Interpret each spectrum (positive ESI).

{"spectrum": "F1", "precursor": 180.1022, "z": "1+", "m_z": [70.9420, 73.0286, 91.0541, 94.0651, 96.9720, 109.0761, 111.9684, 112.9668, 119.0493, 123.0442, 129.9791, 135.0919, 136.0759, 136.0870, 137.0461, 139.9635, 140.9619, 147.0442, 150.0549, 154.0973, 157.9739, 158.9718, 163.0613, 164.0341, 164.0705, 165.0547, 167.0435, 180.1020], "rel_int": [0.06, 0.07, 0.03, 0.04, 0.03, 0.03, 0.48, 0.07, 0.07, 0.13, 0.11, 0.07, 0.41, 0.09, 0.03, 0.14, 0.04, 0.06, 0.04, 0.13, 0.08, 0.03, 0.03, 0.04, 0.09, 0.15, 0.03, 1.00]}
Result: Ion formula C10H14NO2+; adduct and structure open. RT 0.5 min.

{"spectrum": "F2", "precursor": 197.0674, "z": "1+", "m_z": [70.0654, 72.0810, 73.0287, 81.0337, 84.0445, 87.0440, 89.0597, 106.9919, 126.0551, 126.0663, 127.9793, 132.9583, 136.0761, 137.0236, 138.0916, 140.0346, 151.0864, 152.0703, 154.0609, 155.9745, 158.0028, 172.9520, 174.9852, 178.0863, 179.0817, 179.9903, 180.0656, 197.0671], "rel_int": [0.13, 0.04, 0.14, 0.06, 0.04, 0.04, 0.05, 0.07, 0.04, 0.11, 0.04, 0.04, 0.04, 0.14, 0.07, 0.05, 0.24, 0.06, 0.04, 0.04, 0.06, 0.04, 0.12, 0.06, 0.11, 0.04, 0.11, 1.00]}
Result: Mass differences fit HNCO to 154.0609. Small ions: 154.0609 C6H8N3O2+, 152.0703 C8H10NO2+, 140.0346 C6H6NO3+, 136.0761 C8H10NO+, 126.0663 C5H8N3O+, 126.0551 C6H8NO2+, 89.0597 C4H9O2+, 87.0440 C4H7O2+, 84.0445 C4H6NO+, 81.0337 C5H5O+, 73.0287 C3H5O2+, 72.0810 C4H10N+, 70.0654 C4H8N+. RT 0.5 min.

{"spectrum": "F3", "precursor": 237.1446, "z": "1+", "m_z": [70.0654, 73.0286, 84.0808, 85.0648, 86.0965, 87.0440, 87.0997, 89.0597, 90.9765, 108.0808, 110.0600, 128.0343, 129.1024, 140.0685, 154.9418, 160.0604, 167.1179, 175.0969, 179.0814, 192.0658, 192.1021, 192.1382, 193.0693, 193.1338, 195.1131, 213.9227, 215.9113, 220.0968], "rel_int": [0.40, 0.14, 0.42, 0.31, 0.59, 0.29, 0.13, 0.34, 0.15, 0.72, 0.15, 0.58, 0.29, 0.14, 0.12, 0.29, 0.18, 0.12, 0.21, 1.00, 0.12, 0.72, 0.12, 0.14, 0.22, 0.18, 0.12, 0.17], "ann": ["C4H8N+", "C3H5O2+", "C5H10N+", "C5H9O+", "C5H12N+", "C4H7O2+", "", "C4H9O2+", "", "C7H10N+", "C6H8NO+", "C5H6NO3+", "C6H13N2O+", "", "", "C6H10NO4+ (loss of C3H11NO)", "", "C8H15O4+ (loss of CH6N2O)", "", "", "", "", "", "", "", "", "", ""]}
Result: Best ion formula, uncertain: C9H21N2O5+. This ion alone may not settle the call. RT 0.5 min.

{"spectrum": "F4", "precursor": 231.1333, "z": "1+", "m_z": [57.0703, 70.0654, 72.0810, 84.0444, 84.0809, 85.0650, 86.0966, 100.0758, 112.0758, 114.0551, 114.0663, 116.0706, 126.0915, 127.0949, 129.1024, 130.0865, 140.0710, 147.1130, 158.0813, 168.1020, 186.0763, 189.1236, 195.1495, 200.0920, 208.9550, 213.1234, 214.1075, 231.1342], "rel_int": [0.14, 0.17, 0.12, 0.05, 0.87, 0.09, 0.11, 0.05, 0.24, 0.05, 0.10, 0.05, 1.00, 0.08, 0.62, 0.38, 0.05, 0.30, 0.12, 0.30, 0.06, 0.08, 0.05, 0.07, 0.06, 0.05, 0.26, 0.05], "ann": ["C4H9+", "C4H8N+", "C4H10N+", "C4H6NO+", "C5H10N+", "C5H9O+", "C5H12N+", "C5H10NO+", "C6H10NO+", "C5H8NO2+", "", "C5H10NO2+", "C7H12NO+", "", "C6H13N2O+", "C6H12NO2+", "C7H10NO2+ (loss of C3H9NO2)", "C6H15N2O2+ (loss of C4H4O2)", "C7H12NO3+ (loss of C3H7NO)", "C9H14NO2+ (loss of CH5NO2)", "C8H12NO4+ (loss of C2H7N)", "C8H17N2O3+ (loss of C2H2O)", "", "C9H14NO4+ (loss of CH5N)", "", "C10H17N2O3+ (loss of H2O)", "C10H16NO4+ (loss of NH3)", "precursor"]}
Result: Tentatively N,N'-Diacetyl-lysine, CC(=O)NCCCCC(NC(C)=O)C(=O)O (C10H18N2O4, [M+H]+). RT 0.5 min.
Candidates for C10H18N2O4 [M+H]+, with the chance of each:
  N,N'-Diacetyl-lysine, CC(=O)NCCCCC(NC(C)=O)C(=O)O, p=69%
  not listed, p=31%

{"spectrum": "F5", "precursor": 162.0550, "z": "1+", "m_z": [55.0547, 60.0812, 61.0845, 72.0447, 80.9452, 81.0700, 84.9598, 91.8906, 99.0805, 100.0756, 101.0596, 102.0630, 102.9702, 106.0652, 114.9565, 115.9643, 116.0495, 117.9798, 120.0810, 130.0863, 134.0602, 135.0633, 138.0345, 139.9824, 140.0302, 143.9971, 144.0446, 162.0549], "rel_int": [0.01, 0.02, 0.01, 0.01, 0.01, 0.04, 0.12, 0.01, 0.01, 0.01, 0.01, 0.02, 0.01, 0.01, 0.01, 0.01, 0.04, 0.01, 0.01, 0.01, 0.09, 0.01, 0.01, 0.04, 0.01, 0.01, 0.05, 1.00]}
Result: Ion C9H8NO2+, likely [M+H]+ of C9H7NO2; structure open. RT 0.5 min.

{"spectrum": "F6", "precursor": 321.1655, "z": "1+", "m_z": [60.0448, 70.0654, 84.0443, 84.0808, 86.0964, 87.0553, 110.0714, 111.0440, 120.0656, 126.0552, 126.0916, 128.1072, 138.0552, 139.0585, 144.0657, 157.0607, 158.0600, 168.0656, 173.1286, 174.1323, 186.0764, 192.0660, 201.1237, 215.1392, 276.1077, 277.1113, 303.1736], "rel_int": [0.07, 0.07, 0.04, 0.21, 0.32, 0.11, 0.05, 0.04, 0.06, 0.17, 0.06, 0.06, 1.00, 0.09, 0.16, 0.04, 0.09, 0.43, 0.76, 0.15, 0.43, 0.04, 0.19, 0.05, 0.52, 0.10, 0.05], "ann": ["C2H6NO+", "C4H8N+", "C4H6NO+", "C5H10N+", "C5H12N+", "C3H7N2O+", "", "C6H7O2+", "C4H10NO3+", "C6H8NO2+", "C7H12NO+", "C7H14NO+", "C7H8NO2+", "", "C6H10NO3+", "C6H9N2O3+", "C10H8NO+", "C8H10NO3+", "C8H17N2O2+", "", "C8H12NO4+", "C10H10NO3+", "C9H17N2O3+", "C10H19N2O3+", "C11H18NO7+ (loss of C2H7N)", "", ""]}
Result: Best ion formula, uncertain: C13H25N2O7+. This scan alone may not settle the call. RT 0.5 min.
Candidates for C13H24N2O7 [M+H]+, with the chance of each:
  CC(=O)NC1C(OCCCCC(N)=O)OC(CO)C(O)C1O, p=11%
  CCCC(OC1OC(CO)C(O)C(O)C1NC(C)=O)C(N)=O, p=10%
  CNC(COC1OC(CO)C(O)C(O)C1NC(C)=O)C(C)=O, p=9%
  CC(=O)NC1C(OC(C)C(N)C(C)=O)OC(CO)C(O)C1O, p=4%
  not listed, p=66%

{"spectrum": "F7", "precursor": 224.0552, "z": "1+", "m_z": [112.0370, 141.9589, 155.9748, 162.0549, 163.0582, 179.1180, 200.9730], "rel_int": [0.07, 0.04, 0.07, 1.00, 0.11, 0.09, 0.04], "ann": ["", "", "", "C9H8NO2+ (loss of CH2O3)", "", "", ""]}
Result: Ion C10H10NO5+, likely [M+H]+ of C10H9NO5; structure open. This scan alone may not settle the call. RT 0.5 min.

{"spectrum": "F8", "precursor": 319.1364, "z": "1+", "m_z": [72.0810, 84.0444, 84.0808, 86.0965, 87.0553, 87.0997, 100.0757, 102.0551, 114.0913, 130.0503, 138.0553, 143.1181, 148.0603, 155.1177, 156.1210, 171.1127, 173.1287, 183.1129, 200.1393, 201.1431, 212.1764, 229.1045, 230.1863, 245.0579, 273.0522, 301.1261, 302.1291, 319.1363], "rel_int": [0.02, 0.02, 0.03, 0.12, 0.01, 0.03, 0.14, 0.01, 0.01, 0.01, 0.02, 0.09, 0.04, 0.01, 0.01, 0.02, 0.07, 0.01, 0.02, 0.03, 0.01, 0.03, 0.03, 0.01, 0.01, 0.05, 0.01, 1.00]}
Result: Ranked ion formulas (unconfirmed): C10H19N6O6+ (score 0.83, explains 86%). If right, neutral C10H18N6O6, [M+H]+. Assuming C10H19N6O6+: peaks explained: 301.1261 C10H17N6O5+, 229.1045 C7H13N6O3+, 200.1393 C9H18N3O2+, 173.1287 C8H17N2O2+, 171.1127 C8H15N2O2+, 155.1177 C8H15N2O+, 148.0603 C5H10NO4+, 143.1181 C7H15N2O+, 138.0553 C7H8NO2+, 130.0503 C5H8NO3+, 114.0913 C6H12NO+, 102.0551 C4H8NO2+, 100.0757 C5H10NO+, 87.0553 C3H7N2O+, 86.0965 C5H12N+, 84.0808 C5H10N+, 84.0444 C4H6NO+, 72.0810 C4H10N+. Mass differences fit H2O to 301.1261. RT 0.6 min.

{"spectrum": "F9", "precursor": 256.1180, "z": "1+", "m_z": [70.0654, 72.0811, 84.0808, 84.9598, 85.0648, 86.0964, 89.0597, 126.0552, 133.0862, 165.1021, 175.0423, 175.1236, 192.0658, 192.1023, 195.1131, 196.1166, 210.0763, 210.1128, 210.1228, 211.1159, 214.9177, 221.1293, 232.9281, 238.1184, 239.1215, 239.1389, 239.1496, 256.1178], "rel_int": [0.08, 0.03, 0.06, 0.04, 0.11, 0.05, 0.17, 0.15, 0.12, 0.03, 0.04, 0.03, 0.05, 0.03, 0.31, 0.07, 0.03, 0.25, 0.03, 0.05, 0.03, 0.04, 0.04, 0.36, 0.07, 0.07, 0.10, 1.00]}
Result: Best ion formula, uncertain: C12H18NO5+. RT 0.6 min.

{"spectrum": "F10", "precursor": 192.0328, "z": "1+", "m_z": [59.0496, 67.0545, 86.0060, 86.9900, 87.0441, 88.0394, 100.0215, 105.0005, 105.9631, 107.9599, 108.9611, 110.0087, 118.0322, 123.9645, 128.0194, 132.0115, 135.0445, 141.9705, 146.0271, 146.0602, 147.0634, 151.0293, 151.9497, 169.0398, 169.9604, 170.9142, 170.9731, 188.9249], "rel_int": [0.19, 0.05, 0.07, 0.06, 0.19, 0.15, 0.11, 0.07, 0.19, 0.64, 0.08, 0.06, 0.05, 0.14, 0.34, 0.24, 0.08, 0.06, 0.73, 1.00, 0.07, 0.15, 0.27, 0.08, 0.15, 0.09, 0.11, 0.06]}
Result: Ion formula C6H10NO4S+; adduct and structure open. This scan alone may not settle the call. Much of the strong signal is not assigned to this ion. RT 0.7 min.

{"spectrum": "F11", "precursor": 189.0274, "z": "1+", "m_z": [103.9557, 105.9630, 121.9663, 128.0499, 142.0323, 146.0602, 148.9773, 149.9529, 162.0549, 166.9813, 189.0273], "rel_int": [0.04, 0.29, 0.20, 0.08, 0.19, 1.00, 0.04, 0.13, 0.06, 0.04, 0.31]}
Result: Ion formula C7H6N2NaO3+; adduct and structure open. This ion alone may not settle the call. Much of the strong signal is not assigned to this ion. RT 0.8 min.

{"spectrum": "F12", "precursor": 245.1860, "z": "1+", "m_z": [69.0702, 96.0807, 104.0528, 114.0915, 115.0947, 116.0707, 132.1021, 204.1235, 227.1753, 228.1594, 229.1628, 245.1859], "rel_int": [0.04, 0.06, 0.08, 0.87, 0.06, 0.12, 0.31, 0.05, 0.13, 0.74, 0.09, 1.00], "ann": ["C5H9+", "C6H10N+", "", "C6H12NO+ (*C(=O)CCCCCN)", "", "C5H10NO2+", "C6H14NO2+ (*NCCCCCC(=O)O)", "", "C12H23N2O2+ (loss of H2O)", "C12H22NO3+ (loss of NH3)", "", "precursor"]}
Result: [M+H]+ of C12H24N2O3, probably N-(6-aminohexanoyl)-6-aminohexanoic acid, NCCCCCC(=O)NCCCCCC(=O)O. RT 0.8 min.
Candidates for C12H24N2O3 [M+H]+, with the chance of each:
  N-(6-aminohexanoyl)-6-aminohexanoic acid, NCCCCCC(=O)NCCCCCC(=O)O, p=73%
  not listed, p=27%

{"spectrum": "F13", "precursor": 216.0868, "z": "1+", "m_z": [70.0654, 72.0810, 84.9598, 96.0443, 101.0234, 111.0440, 116.0708, 121.0649, 122.0682, 152.1074, 170.0814, 170.1175, 173.0806, 176.9721, 192.9779, 198.0763, 199.0801, 216.0866], "rel_int": [0.12, 0.09, 0.05, 0.26, 0.05, 0.04, 0.13, 1.00, 0.06, 0.05, 0.12, 0.05, 0.05, 0.09, 0.10, 0.44, 0.04, 0.04], "ann": ["C4H8N+ pyrrolinium (proline/pyrrolidine immonium)", "C4H10N+", "", "C5H6NO+", "C4H5O3+ (*C(=O)CCC(=O)O)", "C6H7O2+", "C5H10NO2+ (*N1CCCC1C(=O)O)", "C8H9O+ (loss of CH5NO4)", "", "", "C8H12NO3+ (loss of CH2O2)", "", "C8H13O4+ (loss of HNCO)", "", "", "C9H12NO4+ (loss of H2O)", "", "precursor"]}
Result: [M+H]+ of C9H13NO5, probably Succinyl-L-proline, O=C(O)CCC(=O)N1CCCC1C(=O)O. RT 0.9 min.
Candidates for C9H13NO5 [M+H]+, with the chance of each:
  Succinyl-L-proline, O=C(O)CCC(=O)N1CCCC1C(=O)O, p=85%
  not listed, p=15%

{"spectrum": "F14", "precursor": 216.1018, "z": "1+", "m_z": [70.0653, 72.0810, 93.0700, 96.0444, 116.0707, 121.0649, 122.0682, 124.0757, 153.0908, 170.0815, 176.9721, 192.9776, 198.0765, 199.0795, 216.1020], "rel_int": [0.09, 0.05, 0.06, 0.27, 0.09, 1.00, 0.06, 0.04, 0.04, 0.06, 0.06, 0.12, 0.40, 0.06, 0.25], "ann": ["C4H8N+", "", "C7H9+", "C5H6NO+", "C5H10NO2+", "C8H9O+ (loss of C5H5NO)", "", "C7H10NO+ (loss of C6H4O)", "", "", "", "", "", "", "precursor"]}
Result: Ion C13H14NO2+, likely [M+H]+ of C13H13NO2; structure open. RT 0.9 min.
Candidates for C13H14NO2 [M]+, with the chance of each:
  Oc1ccc(CC[n+]2cccc(O)c2)cc1 (in silico), p=19%
  not listed, p=81%

{"spectrum": "F15", "precursor": 318.1658, "z": "1+", "m_z": [84.0445, 84.0808, 86.0965, 91.8916, 96.0443, 102.0550, 110.0714, 121.0649, 124.0394, 132.1020, 141.0659, 152.0817, 159.0764, 173.1287, 180.0765, 187.0715, 197.1288, 198.0876, 240.8904, 247.1285, 254.1505], "rel_int": [0.13, 0.06, 0.41, 0.05, 0.10, 0.38, 0.11, 0.20, 0.24, 0.37, 1.00, 0.07, 0.99, 0.06, 0.05, 0.51, 0.07, 0.37, 0.04, 0.06, 0.05], "ann": ["C4H6NO+", "C5H10N+", "C5H12N+", "", "C5H6NO+", "C4H8NO2+", "C5H8N3+", "C8H9O+", "C6H6NO2+", "C6H14NO2+", "C6H9N2O2+", "C7H10N3O+", "C6H11N2O3+", "C8H17N2O2+", "", "C7H11N2O4+", "C10H17N2O2+", "C8H12N3O3+", "", "C10H19N2O5+ (loss of C3H5NO)", "C12H20N3O3+ (loss of CH2O2 + H2O)"]}
Result: Tentatively Gly-Glu-Leu, CC(C)CC(NC(=O)C(CCC(=O)O)NC(=O)CN)C(=O)O or a related isomer (C13H23N3O6, [M+H]+). Class: Carboxylic acids and derivatives. RT 0.9 min.
Candidates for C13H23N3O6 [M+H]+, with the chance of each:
  Gly-Glu-Leu, CC(C)CC(NC(=O)C(CCC(=O)O)NC(=O)CN)C(=O)O, p=33%
  Gly-Glu-Ile, CCC(C)C(NC(=O)C(CCC(=O)O)NC(=O)CN)C(=O)O, p=9%
  not listed, p=58%

{"spectrum": "F16", "precursor": 280.1655, "z": "1+", "m_z": [60.0448, 84.0809, 86.0964, 87.0553, 90.9766, 91.8914, 98.9227, 109.0763, 120.0808, 121.0760, 150.1279, 164.0933, 166.0865, 175.1230, 176.1267, 177.1384, 192.1496, 193.1340, 194.1370, 216.9505, 234.9609, 236.1754, 238.1546, 255.7466, 280.1654], "rel_int": [0.04, 0.17, 0.03, 0.02, 0.02, 0.02, 0.02, 0.15, 0.12, 0.02, 0.04, 0.18, 0.10, 0.17, 0.02, 0.05, 0.06, 0.10, 0.02, 0.05, 0.02, 0.04, 0.10, 0.02, 1.00], "ann": ["C2H6NO+", "C5H10N+", "C5H12N+", "C3H7N2O+", "", "", "", "C6H9N2+", "C8H10N+", "C7H9N2+", "C10H16N+", "", "C9H12NO2+", "C11H15N2+", "", "C11H17N2+", "C11H18N3+ (loss of C3H4O3)", "C11H17N2O+ (loss of C3H5NO2)", "", "", "", "C13H22N3O+ (loss of CO2)", "C12H20N3O2+ (loss of C2H2O)", "", "precursor"]}
Result: Best ion formula, uncertain: C14H22N3O3+. This ion alone may not settle the call. RT 1.1 min.

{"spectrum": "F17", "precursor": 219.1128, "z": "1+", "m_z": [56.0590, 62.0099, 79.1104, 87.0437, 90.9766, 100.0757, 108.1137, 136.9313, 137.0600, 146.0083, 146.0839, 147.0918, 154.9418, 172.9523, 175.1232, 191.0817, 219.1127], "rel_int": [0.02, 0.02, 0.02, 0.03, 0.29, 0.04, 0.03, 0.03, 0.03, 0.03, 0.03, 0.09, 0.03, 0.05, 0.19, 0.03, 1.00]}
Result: Ion C12H15N2O2+, likely [M+H]+ of C12H14N2O2; structure open. RT 1.2 min.

{"spectrum": "F18", "precursor": 188.0379, "z": "1+", "m_z": [80.0496, 84.0444, 86.0965, 111.0442, 114.0374, 118.0652, 121.9663, 129.0548, 142.0323, 142.1591, 143.0358, 144.0810, 146.0601, 164.9834, 188.0377], "rel_int": [0.09, 0.06, 0.07, 0.10, 0.12, 0.05, 0.13, 0.28, 1.00, 0.23, 0.07, 0.05, 0.22, 0.16, 0.15], "ann": ["C5H6N+", "C4H6NO+", "", "C6H7O2+ (loss of CH3NOS)", "C5H8NS+ (loss of C2H2O3)", "", "", "C6H9O3+ (loss of CHNS)", "C6H8NOS+ (loss of CH2O2)", "", "", "", "", "", "precursor"]}
Result: Tentatively O=C(O)C1CSC2CCC(=O)N21 (C7H9NO3S, [M+H]+). RT 1.2 min.
Candidates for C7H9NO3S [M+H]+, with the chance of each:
  O=C(O)C1CSC2CCC(=O)N21, p=54%
  not listed, p=46%

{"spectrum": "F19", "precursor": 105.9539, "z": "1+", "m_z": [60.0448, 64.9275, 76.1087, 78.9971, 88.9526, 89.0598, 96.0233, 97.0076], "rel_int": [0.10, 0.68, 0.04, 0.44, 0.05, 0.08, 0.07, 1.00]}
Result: No confident match or formula. RT 1.3 min.

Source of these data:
Organism or sample type: Homo sapiens
Instrument: Q Exactive
Study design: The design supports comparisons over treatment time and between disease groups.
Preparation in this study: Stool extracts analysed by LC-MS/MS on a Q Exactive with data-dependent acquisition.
This injection: clinical group: ulcerative colitis; material: feces; time: week 6
Data set: Untargeted Metabolomics Samples UCSD
Tags: untargeted metabolomics, LCMS
Repository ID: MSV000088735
